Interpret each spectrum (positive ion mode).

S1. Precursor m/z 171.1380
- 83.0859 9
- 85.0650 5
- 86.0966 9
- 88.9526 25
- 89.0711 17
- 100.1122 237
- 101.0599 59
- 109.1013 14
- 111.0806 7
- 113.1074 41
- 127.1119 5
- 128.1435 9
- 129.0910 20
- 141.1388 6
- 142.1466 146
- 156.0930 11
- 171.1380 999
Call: C10H19O2+; most likely C10H18O2 as [M+H]+. No structure assigned. Elutes at 8.8 min.

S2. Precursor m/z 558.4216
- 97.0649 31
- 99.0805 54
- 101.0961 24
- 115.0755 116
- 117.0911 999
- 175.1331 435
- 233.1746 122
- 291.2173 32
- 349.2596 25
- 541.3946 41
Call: [M+NH4]+ of C27H56O10; best candidate, uncertain: PPG (9), CC(O)COC(C)COC(C)COC(C)COC(C)COC(C)COC(C)COC(C)COC(C)CO. Class: Organooxygen compounds. Confidence 0.67. Elutes at 8.5 min.
Possible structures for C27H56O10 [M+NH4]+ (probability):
PPG (9), CC(O)COC(C)COC(C)COC(C)COC(C)COC(C)COC(C)COC(C)COC(C)CO, p=0.67
none of these, p=0.33
Peaks:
99.0805 C6H11O+
115.0755 C6H11O2+
117.0911 C6H13O2+
175.1331 C9H19O3+
233.1746 C12H25O4+
541.3946 C27H57O10+ loss of NH3

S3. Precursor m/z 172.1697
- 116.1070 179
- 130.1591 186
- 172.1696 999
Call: C10H22NO+; most likely C10H21NO as [M+H]+. No structure assigned. Confidence 0.99. Elutes at 8.5 min.
Possible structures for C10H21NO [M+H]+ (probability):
N,N-Dibutylacetamide, CCCCN(CCCC)C(C)=O, p=0.39
none of these, p=0.61
Peaks:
116.1070 C6H14NO+ loss of C4H8
130.1591 C8H20N+ loss of C2H2O
172.1696 C10H22NO+ (precursor)

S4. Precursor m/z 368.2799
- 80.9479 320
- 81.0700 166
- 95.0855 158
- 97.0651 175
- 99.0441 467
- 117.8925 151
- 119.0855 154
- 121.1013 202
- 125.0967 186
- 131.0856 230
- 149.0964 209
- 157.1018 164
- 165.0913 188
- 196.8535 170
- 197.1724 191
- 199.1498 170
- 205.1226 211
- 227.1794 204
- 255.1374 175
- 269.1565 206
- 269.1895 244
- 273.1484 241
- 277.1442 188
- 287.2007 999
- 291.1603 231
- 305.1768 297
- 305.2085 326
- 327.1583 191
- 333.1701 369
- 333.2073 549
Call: Ion formula probably C21H38NO4+. Elutes at 8.5 min.

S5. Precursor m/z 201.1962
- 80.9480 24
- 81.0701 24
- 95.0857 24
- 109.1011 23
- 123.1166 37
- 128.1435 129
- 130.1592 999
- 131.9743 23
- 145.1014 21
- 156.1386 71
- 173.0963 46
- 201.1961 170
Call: C11H25N2O+; most likely C11H24N2O as [M+H]+. No structure assigned. Confidence 0.88. Elutes at 9.0 min.
Peaks:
128.1435 C8H18N+ loss of C3H7NO
130.1592 C8H20N+ loss of C3H5NO
156.1386 C9H18NO+ loss of C2H7N
201.1961 C11H25N2O+ (precursor)

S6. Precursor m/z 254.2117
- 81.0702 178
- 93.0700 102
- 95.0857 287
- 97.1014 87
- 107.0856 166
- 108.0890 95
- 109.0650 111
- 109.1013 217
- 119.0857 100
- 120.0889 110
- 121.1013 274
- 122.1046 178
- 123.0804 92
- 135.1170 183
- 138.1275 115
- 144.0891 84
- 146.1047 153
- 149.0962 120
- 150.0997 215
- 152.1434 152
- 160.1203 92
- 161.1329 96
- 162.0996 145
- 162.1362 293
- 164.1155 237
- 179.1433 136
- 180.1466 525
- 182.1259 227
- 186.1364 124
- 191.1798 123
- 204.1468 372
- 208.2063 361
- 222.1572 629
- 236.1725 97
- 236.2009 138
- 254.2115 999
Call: Ion formula probably C15H28NO2+. Elutes at 8.9 min.

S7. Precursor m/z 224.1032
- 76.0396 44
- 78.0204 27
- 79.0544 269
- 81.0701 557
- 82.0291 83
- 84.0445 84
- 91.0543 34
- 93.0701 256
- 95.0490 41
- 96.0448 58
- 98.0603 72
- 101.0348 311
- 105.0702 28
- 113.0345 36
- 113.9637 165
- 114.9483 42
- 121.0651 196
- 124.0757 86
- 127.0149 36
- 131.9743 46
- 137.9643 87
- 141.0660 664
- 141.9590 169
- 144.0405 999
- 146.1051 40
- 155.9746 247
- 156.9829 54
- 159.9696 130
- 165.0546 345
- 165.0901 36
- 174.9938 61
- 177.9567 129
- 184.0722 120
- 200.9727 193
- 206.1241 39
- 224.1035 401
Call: C10H14N3O3+; most likely C10H13N3O3 as [M+H]+. No structure assigned. Confidence 0.81. Elutes at 8.5 min.
Peaks:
76.0396 C2H6NO2+
79.0544 C6H7+
81.0701 C6H9+
82.0291 C4H4NO+
84.0445 C4H6NO+
93.0701 C7H9+
95.0490 C6H7O+
96.0448 C5H6NO+
98.0603 C5H8NO+
101.0348 C3H5N2O2+
121.0651 C8H9O+
124.0757 C7H10NO+
141.0660 C6H9N2O2+ loss of C4H5NO
144.0405 C4H6N3O3+ loss of C6H8
165.0546 C9H9O3+ loss of CH5N3
184.0722 C7H10N3O3+ loss of C3H4
224.1035 C10H14N3O3+ (precursor)

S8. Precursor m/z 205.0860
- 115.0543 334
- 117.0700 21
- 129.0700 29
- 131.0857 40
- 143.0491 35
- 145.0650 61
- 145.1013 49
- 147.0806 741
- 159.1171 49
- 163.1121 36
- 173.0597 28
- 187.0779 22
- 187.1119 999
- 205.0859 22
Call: The ion is C12H13O3+. Confidence 1.00. Elutes at 8.8 min.
Peaks:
115.0543 C9H7+ loss of C3H6O3
131.0857 C10H11+ loss of C2H2O3
145.0650 C10H9O+ loss of C2H4O2
147.0806 C10H11O+ loss of C2H2O2
205.0859 C12H13O3+ (precursor)

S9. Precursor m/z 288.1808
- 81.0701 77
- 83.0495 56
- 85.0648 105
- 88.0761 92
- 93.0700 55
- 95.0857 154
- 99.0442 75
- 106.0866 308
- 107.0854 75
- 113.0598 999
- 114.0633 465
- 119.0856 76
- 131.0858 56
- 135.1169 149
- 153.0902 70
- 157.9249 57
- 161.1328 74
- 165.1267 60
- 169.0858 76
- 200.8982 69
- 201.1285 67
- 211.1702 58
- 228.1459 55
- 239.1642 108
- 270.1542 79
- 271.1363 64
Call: Ion formula probably C14H26NO5+. Confidence 0.77. Elutes at 8.7 min.
Peaks:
81.0701 C6H9+
83.0495 C5H7O+
85.0648 C5H9O+
88.0761 C4H10NO+
93.0700 C7H9+
95.0857 C7H11+
99.0442 C5H7O2+
106.0866 C4H12NO2+
107.0854 C8H11+
113.0598 C6H9O2+
119.0856 C9H11+
131.0858 C10H11+
135.1169 C10H15+
153.0902 C9H13O2+
161.1328 C12H17+
165.1267 C11H17O+
169.0858 C9H13O3+
211.1702 C13H23O2+ loss of CH3NO3

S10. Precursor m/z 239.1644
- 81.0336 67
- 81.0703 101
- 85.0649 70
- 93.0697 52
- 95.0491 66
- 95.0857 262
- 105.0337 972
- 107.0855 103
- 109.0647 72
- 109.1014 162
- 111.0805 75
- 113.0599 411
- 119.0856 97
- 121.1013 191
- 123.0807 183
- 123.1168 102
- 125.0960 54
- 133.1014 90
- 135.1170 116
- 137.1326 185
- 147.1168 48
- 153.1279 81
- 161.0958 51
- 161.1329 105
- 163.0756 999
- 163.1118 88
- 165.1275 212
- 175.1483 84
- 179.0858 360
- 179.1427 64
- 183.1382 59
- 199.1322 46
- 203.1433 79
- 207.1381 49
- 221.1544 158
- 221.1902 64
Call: The ion is C14H23O3+. Confidence 0.99. Elutes at 8.6 min.
Peaks:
81.0336 C5H5O+
81.0703 C6H9+
85.0649 C5H9O+
93.0697 C7H9+
95.0491 C6H7O+
95.0857 C7H11+
105.0337 C7H5O+
107.0855 C8H11+
109.0647 C7H9O+
109.1014 C8H13+
111.0805 C7H11O+
113.0599 C6H9O2+
119.0856 C9H11+
121.1013 C9H13+
123.0807 C8H11O+
123.1168 C9H15+
125.0960 C8H13O+
133.1014 C10H13+
135.1170 C10H15+
137.1326 C10H17+
147.1168 C11H15+ loss of C3H8O3
153.1279 C10H17O+ loss of C4H6O2
161.0958 C11H13O+ loss of C3H10O2
161.1329 C12H17+ loss of C2H6O3
163.1118 C11H15O+ loss of C3H8O2
165.1275 C11H17O+ loss of C3H6O2
175.1483 C13H19+ loss of CH2O2 + H2O
179.1427 C12H19O+ loss of C2H4O2
183.1382 C11H19O2+ loss of C3H4O
199.1322 C11H19O3+ loss of C3H4
203.1433 C14H19O+ loss of 2 H2O
207.1381 C13H19O2+ loss of CH4O
221.1544 C14H21O2+ loss of H2O

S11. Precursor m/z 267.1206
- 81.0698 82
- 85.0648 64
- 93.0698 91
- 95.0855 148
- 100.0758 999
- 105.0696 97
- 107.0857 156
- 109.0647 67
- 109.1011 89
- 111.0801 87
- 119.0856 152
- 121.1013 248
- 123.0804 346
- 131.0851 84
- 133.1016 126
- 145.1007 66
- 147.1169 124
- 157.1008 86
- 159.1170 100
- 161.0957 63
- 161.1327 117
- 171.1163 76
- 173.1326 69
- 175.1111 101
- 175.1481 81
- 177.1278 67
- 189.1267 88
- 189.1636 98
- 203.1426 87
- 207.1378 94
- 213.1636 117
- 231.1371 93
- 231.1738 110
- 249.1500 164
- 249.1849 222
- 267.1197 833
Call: The ion is C12H20NaO5+. Another ion of the same compound would help confirm this. Elutes at 8.9 min.

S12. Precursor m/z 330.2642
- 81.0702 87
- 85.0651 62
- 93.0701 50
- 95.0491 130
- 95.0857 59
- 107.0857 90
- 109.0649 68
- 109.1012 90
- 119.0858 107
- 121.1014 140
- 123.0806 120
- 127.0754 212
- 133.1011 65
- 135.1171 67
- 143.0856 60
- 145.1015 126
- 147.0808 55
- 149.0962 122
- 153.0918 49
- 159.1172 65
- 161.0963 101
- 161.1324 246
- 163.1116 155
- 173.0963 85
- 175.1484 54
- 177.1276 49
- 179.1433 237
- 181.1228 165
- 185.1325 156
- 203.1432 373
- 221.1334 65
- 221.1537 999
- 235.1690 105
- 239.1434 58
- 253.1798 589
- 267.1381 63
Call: Ion formula probably C18H36NO4+. Confidence 0.75. Elutes at 8.9 min.
Peaks:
81.0702 C6H9+
85.0651 C5H9O+
93.0701 C7H9+
95.0491 C6H7O+
95.0857 C7H11+
107.0857 C8H11+
109.0649 C7H9O+
109.1012 C8H13+
119.0858 C9H11+
121.1014 C9H13+
123.0806 C8H11O+
127.0754 C7H11O2+
133.1011 C10H13+
135.1171 C10H15+
143.0856 C11H11+
145.1015 C11H13+
147.0808 C10H11O+
149.0962 C10H13O+
153.0918 C9H13O2+
159.1172 C12H15+
161.0963 C11H13O+
161.1324 C12H17+
163.1116 C11H15O+
173.0963 C12H13O+
175.1484 C13H19+
177.1276 C12H17O+
179.1433 C12H19O+
181.1228 C11H17O2+
235.1690 C15H23O2+ loss of C3H13NO2
253.1798 C15H25O3+ loss of C3H11NO

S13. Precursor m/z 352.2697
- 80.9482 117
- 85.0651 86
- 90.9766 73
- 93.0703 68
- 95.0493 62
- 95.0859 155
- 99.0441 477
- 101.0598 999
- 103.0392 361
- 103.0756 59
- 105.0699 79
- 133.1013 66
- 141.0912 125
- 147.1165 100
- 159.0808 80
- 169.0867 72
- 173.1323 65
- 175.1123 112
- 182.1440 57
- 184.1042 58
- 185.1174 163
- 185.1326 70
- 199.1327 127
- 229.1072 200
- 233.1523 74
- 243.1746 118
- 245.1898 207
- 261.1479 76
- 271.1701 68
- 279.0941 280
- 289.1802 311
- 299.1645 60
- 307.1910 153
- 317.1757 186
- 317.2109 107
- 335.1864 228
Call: Tentative formulas, best first: C17H38NO6+, score 0.44. Small ions: 147.1165 C11H15+, 141.0912 C8H13O2+, 133.1013 C10H13+, 105.0699 C8H9+, 103.0756 C5H11O2+, 103.0392 C4H7O3+, 101.0598 C5H9O2+, 99.0441 C5H7O2+, 95.0859 C7H11+, 95.0493 C6H7O+, 93.0703 C7H9+, 85.0651 C5H9O+. Elutes at 8.5 min.

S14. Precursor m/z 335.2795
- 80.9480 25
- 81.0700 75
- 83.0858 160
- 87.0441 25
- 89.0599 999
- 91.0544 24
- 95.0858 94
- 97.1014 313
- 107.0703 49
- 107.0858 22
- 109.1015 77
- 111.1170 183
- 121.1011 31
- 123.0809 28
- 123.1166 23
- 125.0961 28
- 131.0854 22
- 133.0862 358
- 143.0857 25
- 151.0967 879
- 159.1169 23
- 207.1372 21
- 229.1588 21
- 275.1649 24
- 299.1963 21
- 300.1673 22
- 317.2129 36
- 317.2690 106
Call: C18H39O5+; most likely C18H38O5 as [M+H]+. No structure assigned. Confidence 0.99. Elutes at 8.9 min.
Possible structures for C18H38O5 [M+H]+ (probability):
1-[2-[2-(2-hydroxyethoxy)ethoxy]ethoxy]dodecan-2-ol, CCCCCCCCCCC(O)COCCOCCOCCO, p=0.10
none of these, p=0.90
Peaks:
81.0700 C6H9+
83.0858 C6H11+
95.0858 C7H11+
97.1014 C7H13+
107.0703 C4H11O3+
109.1015 C8H13+
111.1170 C8H15+
151.0967 C6H15O4+
317.2690 C18H37O4+ loss of H2O

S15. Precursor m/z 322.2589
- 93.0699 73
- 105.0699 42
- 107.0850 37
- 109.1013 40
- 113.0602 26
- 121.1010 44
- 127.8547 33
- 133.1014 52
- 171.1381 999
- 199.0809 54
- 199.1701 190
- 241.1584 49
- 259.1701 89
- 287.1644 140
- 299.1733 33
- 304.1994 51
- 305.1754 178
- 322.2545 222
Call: [M+NH4]+ of C16H32O5; best candidate, uncertain: 2-[2-(2-ethoxyethoxy)ethoxy]ethyl octanoate, CCCCCCCC(=O)OCCOCCOCCOCC. Class: Fatty Acyls. Confidence 0.59. Elutes at 8.8 min.
Possible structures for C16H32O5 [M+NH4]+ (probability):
2-[2-(2-ethoxyethoxy)ethoxy]ethyl octanoate, CCCCCCCC(=O)OCCOCCOCCOCC, p=0.59
2-[2-(2-ethoxyethoxy)ethoxy]ethyl 2-ethylhexanoate, CCCCC(CC)C(=O)OCCOCCOCCOCC, p=0.07
2-[2-(2-hydroxyethoxy)ethoxy]ethyl decanoate, CCCCCCCCCC(=O)OCCOCCOCCO, p=0.04
none of these, p=0.30
Peaks:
93.0699 C7H9+
105.0699 C8H9+
109.1013 C8H13+
121.1010 C9H13+
133.1014 C10H13+
171.1381 C10H19O2+

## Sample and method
Source given for the study: environmental samples
Mass spectrometer: Q Exactive
Material: reef water dissolved organic matter
Setting: coral reef
Data set: Moorea2021 Diel PearlJam Recharge
MassIVE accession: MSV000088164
